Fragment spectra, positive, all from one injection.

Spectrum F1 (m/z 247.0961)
147.043 173 C9H7O2+
152.055 139
161.019 146
163.005 131
175.039 1086 C10H7O3+ loss of C4H8O
175.124 158
176.043 536
185.056 154
186.067 166
199.038 162 C12H7O3+ loss of C2H8O
204.074 208
205.084 166 C12H13O3+ loss of C2H2O
213.055 408 C13H9O3+ loss of CH6O
214.062 223
216.035 170
229.086 3071 C14H13O3+ loss of H2O
230.090 285
247.096 10000 precursor
-> [M+H]+ of C14H14O4; best candidate, uncertain: Marmesin, CC(C)(O)C1Cc2cc3ccc(=O)oc3cc2O1. Class: Coumarins and derivatives. Eluted at 3.2 min.
Structure candidates for C14H14O4 [M+H]+, most likely first: Marmesin, CC(C)(O)C1Cc2cc3ccc(=O)oc3cc2O1 61%; Aegelinol, CC1(C)Oc2cc3oc(=O)ccc3cc2CC1O 9%; CC(C)(O)C1COc2cc3oc(=O)ccc3cc21 3%; something else 27%

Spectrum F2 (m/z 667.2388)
274.071 1487
423.250 493
427.243 580
449.230 477
469.209 477
505.278 707
509.251 699
527.262 3467
528.265 1304
541.268 421
545.265 1201 C28H42NaO9+
546.281 612
559.289 469 C29H44NaO9+
569.276 10000
570.273 2766
571.277 859
587.283 9316 C30H44NaO10+ loss of SO3
588.286 2234
-> Best ion formula, uncertain: C30H44NaO13S+. A better scan would help confirm this. Eluted at 3.2 min.

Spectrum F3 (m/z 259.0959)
97.007 280
141.070 266 C11H9+
145.067 385
189.054 904 C11H9O3+ loss of C4H6O
193.048 343 C10H9O4+ loss of C5H6
201.053 575 C12H9O3+ loss of C3H6O
205.047 463 C11H9O4+ loss of C4H6
213.054 308 C13H9O3+ loss of C2H6O
213.093 336
217.040 364
226.063 252
227.068 1276 C14H11O3+ loss of CH4O
229.051 2327 C13H9O4+ loss of C2H6
230.052 490
234.948 252
248.026 385
252.951 708
259.096 10000 precursor
-> Ion C15H15O4+, likely [M+H]+ of C15H14O4; structure open. Eluted at 3.2 min.
Structure candidates for C15H14O4 [M+H]+, most likely first: 4-methoxy-8,8-dimethylpyrano[2,3-f]chromen-2-one, COc1cc(=O)oc2c3c(ccc12)OC(C)(C)C=C3 5%; 5-Methoxyseselin, COc1cc2c(c3oc(=O)ccc13)C=CC(C)(C)O2 4%; Xanthoxyletin, COc1c2c(cc3oc(=O)ccc13)OC(C)(C)C=C2 4%; something else 87%

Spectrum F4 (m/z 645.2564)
195.082 3066 C11H15OS+
205.121 1885 C13H17O2+
207.065 2460 C11H11O4+
213.091 8179 C14H13O2+
214.097 6680
233.079 2428 C13H13O4+
267.171 2396 C19H23O+
310.187 1885
399.253 3931
409.238 4026
427.239 4314
445.259 7861
446.273 2333
463.267 1917 C26H39O7+
505.276 10000 C28H41O8+
506.278 2428
525.185 2141
643.695 1917
-> Ion C30H45O13S+, likely [M+H]+ of C30H44O13S; structure open. A better scan would help confirm this. Eluted at 3.2 min.

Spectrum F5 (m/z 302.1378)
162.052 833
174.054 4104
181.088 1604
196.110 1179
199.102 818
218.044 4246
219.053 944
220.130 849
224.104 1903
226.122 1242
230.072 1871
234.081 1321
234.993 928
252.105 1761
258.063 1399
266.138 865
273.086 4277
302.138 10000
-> Best ion formula, uncertain: C17H20NO4+. A better scan would help confirm this. Eluted at 3.3 min.

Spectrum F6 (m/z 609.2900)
157.097 2365
171.117 2240 C13H15+
173.095 2676 C12H13O+
357.208 2021 C15H33O9+
401.228 1820 C24H33O5+
407.223 2395 C19H35O9+
425.232 3391 C26H33O5+
427.244 2769 C26H35O5+
443.242 4106 C26H35O6+
453.222 2847
459.234 3359 C26H35O7+
461.255 2690
471.238 9160
472.239 2068
489.248 10000 C27H37O8+
490.250 3545
507.255 2925 C27H39O9+
549.270 3374 C29H41O10+ loss of C2H4O2
-> Best ion formula, uncertain: C31H45O12+. Eluted at 3.4 min.

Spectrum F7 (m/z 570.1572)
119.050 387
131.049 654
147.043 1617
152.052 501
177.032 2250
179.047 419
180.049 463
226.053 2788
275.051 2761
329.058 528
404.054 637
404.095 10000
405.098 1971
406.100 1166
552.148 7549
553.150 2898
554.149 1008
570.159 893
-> Tentative formulas, best first: C32H28NO7S+ (score 0.52, explains 93%). Assuming C32H28NO7S+: fragments: 552.148 C32H26NO6S+, 404.095 C23H18NO4S+, 275.051 C18H11OS+, 226.053 C10H12NO3S+, 180.049 C5H10NO6+, 152.052 C8H10NS+, 147.043 C9H7O2+, 131.049 C9H7O+. Mass differences fit H2O to 552.148. Eluted at 3.4 min.

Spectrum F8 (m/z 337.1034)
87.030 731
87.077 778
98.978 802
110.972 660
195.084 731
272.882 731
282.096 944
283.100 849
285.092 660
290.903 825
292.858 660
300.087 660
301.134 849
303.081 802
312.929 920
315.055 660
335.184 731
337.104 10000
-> Best ion formula, uncertain: C18H18NaO5+. This ion alone may not settle the call. Eluted at 3.5 min.

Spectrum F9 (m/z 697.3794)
119.084 1315 C9H11+
121.100 5767 C9H13+
133.100 3137 C10H13+
159.116 1835 C12H15+
171.115 1285 C13H15+
177.128 1479 C12H17O+
223.147 1692 C17H19+
297.218 1515 C21H29O+
343.188 1594 C21H27O4+
445.272 2148
463.284 10000
464.288 3679
481.295 9907
482.300 3904
499.305 8486
500.306 3308
643.354 2183
661.356 2223 C36H53O11+ loss of 2 H2O
-> Ion C36H57O13+, likely [M+H]+ of C36H56O13; structure open. Eluted at 3.5 min.

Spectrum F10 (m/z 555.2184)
85.026 347 C2H6NaO2+
148.115 282
243.056 419
301.069 295
329.115 262 C20H18NaO3+
381.167 308
441.194 675
442.187 288
451.225 413
459.204 924 C25H31O8+ loss of C3H5NaO2
480.278 321
495.200 432
511.233 1061 C27H36NaO8+ loss of CO2
517.235 295
537.209 1278 C28H34NaO9+ loss of H2O
538.212 275
553.251 380
555.220 10000 precursor
-> Best ion formula, uncertain: C28H36NaO10+. Eluted at 3.5 min.

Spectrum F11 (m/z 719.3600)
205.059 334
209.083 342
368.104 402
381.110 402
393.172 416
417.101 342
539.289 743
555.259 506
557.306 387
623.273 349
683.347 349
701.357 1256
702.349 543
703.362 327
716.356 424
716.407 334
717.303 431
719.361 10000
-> Best ion formula, uncertain: C36H56NaO13+. Eluted at 3.5 min.

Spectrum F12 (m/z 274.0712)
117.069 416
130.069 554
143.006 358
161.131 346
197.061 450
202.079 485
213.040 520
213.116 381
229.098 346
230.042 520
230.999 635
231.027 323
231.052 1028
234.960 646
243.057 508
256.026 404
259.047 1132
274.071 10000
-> Best ion formula, uncertain: C14H12NO5+. Eluted at 3.5 min.

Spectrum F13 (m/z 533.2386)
120.065 284
151.115 266
161.058 754
169.103 465
183.096 289
207.067 397
225.084 363
245.063 436
273.063 2285
288.086 10000 C15H14NO5+
289.088 765
321.179 272
333.075 352
340.044 278
374.159 590 C20H24NO6+
376.668 612
455.203 544
533.234 1038 precursor
-> Best ion formula, uncertain: C29H33N4O6+. Eluted at 3.6 min.
Structure candidates for C29H32N4O6 [M+H]+, most likely first: COc1ccc(C2C(=C(O)c3cnn(-c4ccccc4)c3C)C(=O)C(=O)N2CCN2CCOCC2)cc1OC 15%; COc1cccc(C2C(=C(O)c3cnn(-c4ccccc4)c3C)C(=O)C(=O)N2CCN2CCOCC2)c1OC 7%; COc1ccc(OC)c(C2C(=C(O)c3cnn(-c4ccccc4)c3C)C(=O)C(=O)N2CCN2CCOCC2)c1 5%; something else 73%

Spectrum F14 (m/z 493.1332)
85.026 371
133.061 389
147.044 551 C9H7O2+
203.032 318
204.034 312
217.086 312
245.081 10000 C14H13O4+
246.084 1594
247.088 827
326.058 306
354.653 569
376.671 3020
377.174 1157
377.671 593
410.165 515
411.137 330
466.132 378
491.190 779
-> The ion is C23H25O12+. A better scan would help confirm this. Eluted at 3.6 min.

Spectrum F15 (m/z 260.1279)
99.082 320
133.099 311
161.929 357
172.085 367
184.074 480 C12H10NO+ loss of C3H8O2
189.056 1468 C11H9O3+ loss of C4H9N
204.066 10000 C11H10NO3+ loss of C4H8
205.051 1609
205.082 433
213.053 612
215.068 348
216.048 311
217.051 395
227.074 536
229.047 2324
231.067 536
243.104 715
244.071 790
-> Ion C15H18NO3+, likely [M+H]+ of C15H17NO3; structure open. Eluted at 3.6 min.

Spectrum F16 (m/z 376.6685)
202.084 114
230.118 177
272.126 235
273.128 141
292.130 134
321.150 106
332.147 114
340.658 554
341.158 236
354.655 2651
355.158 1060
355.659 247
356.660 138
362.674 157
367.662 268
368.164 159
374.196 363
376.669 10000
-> Reads as inorganic or metal-containing ion. A better scan would help confirm this. Eluted at 3.6 min.

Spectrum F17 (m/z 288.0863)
124.081 724
132.083 789
159.040 1053
188.067 822
202.052 2203
217.064 954
221.946 757
227.055 1842
229.091 1514
230.046 855 C12H8NO4+ loss of C3H6O
240.092 954
257.320 921
258.039 2698 C13H8NO5+ loss of C2H6
265.058 888
266.059 888
273.063 7500
274.072 789 C14H12NO5+ loss of CH2
288.087 10000 precursor
-> Ion C15H14NO5+, likely [M+H]+ of C15H13NO5; structure open. A better scan would help confirm this. Eluted at 3.6 min.

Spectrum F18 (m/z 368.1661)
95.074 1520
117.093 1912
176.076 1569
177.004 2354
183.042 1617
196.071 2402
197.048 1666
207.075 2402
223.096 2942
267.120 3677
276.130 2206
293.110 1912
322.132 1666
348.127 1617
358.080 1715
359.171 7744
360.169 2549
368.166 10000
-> No annotation. Eluted at 3.6 min.

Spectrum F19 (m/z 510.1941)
127.036 1532
131.049 1371 C9H7O+
176.071 10000 C10H10NO2+
177.073 1613
178.056 1814
188.072 2581
207.068 1532
226.132 1451
244.133 4636 C15H18NO2+
245.079 6006 C14H13O4+
245.135 2622
251.066 1896
262.147 4153
281.073 2178
289.054 4153 C11H13O9+
299.097 2500 C10H19O10+
396.194 1653
414.136 1896 C18H24NO10+ loss of C6H8O
-> Best ion formula, uncertain: C24H32NO11+. A better scan would help confirm this. Eluted at 3.7 min.

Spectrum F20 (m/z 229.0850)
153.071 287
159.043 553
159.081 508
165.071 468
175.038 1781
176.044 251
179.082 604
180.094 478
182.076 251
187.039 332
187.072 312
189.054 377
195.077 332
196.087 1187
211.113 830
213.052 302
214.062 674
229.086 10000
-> Best ion formula, uncertain: C14H13O3+. Eluted at 3.8 min.

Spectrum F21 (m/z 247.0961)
124.087 396
131.049 1727 C9H7O+
151.026 285
159.047 285
161.057 213
177.054 224
189.054 10000 C11H9O3+ loss of C3H6O
190.060 610
212.104 295
220.087 264
245.124 285
247.098 3779 precursor
-> Tentatively 7-methoxy-8-(3-oxobutyl)chromen-2-one, COc1ccc2ccc(=O)oc2c1CCC(C)=O or a related isomer (C14H14O4, [M+H]+). Class: Coumarins and derivatives. Eluted at 3.8 min.
Structure candidates for C14H14O4 [M+H]+, most likely first: 7-methoxy-8-(3-oxobutyl)chromen-2-one, COc1ccc2ccc(=O)oc2c1CCC(C)=O 42%; something else 58%

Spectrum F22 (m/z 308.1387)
120.043 10000 C7H6NO+
128.064 573
163.084 630
171.084 649
172.111 611 C12H14N+
191.080 3149 C10H11N2O2+
235.097 744
238.104 630
251.028 649
253.088 515
263.124 534
267.065 897
269.936 687
273.061 515
274.073 687
284.883 496
297.071 649
308.136 2252 precursor
-> Best ion formula, uncertain: C18H18N3O2+. Eluted at 3.8 min.

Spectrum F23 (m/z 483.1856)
85.027 1154 C4H5O2+
127.036 1089
142.076 872
157.098 1017
159.029 807 C6H7O5+
169.068 721
170.072 555
185.095 1853 C13H13O+
202.097 1082
217.122 10000 C14H17O2+
218.123 1860
231.143 577
235.133 7983 C14H19O3+
236.133 865
249.061 591 C9H13O8+
259.134 2632 C16H19O3+
301.139 635
325.130 822 C16H21O7+
-> Ion C23H31O11+, likely [M+H]+ of C23H30O11; structure open. Eluted at 3.8 min.

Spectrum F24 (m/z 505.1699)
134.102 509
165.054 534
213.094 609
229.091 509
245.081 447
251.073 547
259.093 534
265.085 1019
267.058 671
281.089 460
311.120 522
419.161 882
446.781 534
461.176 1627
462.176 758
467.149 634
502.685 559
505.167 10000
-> Best ion formula, uncertain: C25H29O11+. A better scan would help confirm this. Eluted at 3.8 min.

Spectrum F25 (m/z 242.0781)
115.053 792 C9H7+
117.070 685 C9H9+
131.049 1050 C9H7O+
147.078 776
160.050 609
184.049 1537
186.077 594
187.037 1705
189.053 639
199.074 883 C11H12NaO2+ loss of HNCO
201.048 1172
203.068 9941
212.047 1934
213.058 761
215.029 533
227.069 3774
230.057 1492
242.079 10000 precursor
-> Best ion formula, uncertain: C12H13NNaO3+. A better scan would help confirm this. Eluted at 3.9 min.

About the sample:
Source: Citrus sinensis
MS platform: maXis 4G
Preparation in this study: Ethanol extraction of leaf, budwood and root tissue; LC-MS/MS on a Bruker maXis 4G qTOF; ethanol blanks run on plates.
Setting: orchard grove
Genotype: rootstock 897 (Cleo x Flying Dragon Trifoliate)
Material: Roots
Disease rating: 4
Strain: Ruby Red scion
Extract: ethanol
Health: Sick
Title: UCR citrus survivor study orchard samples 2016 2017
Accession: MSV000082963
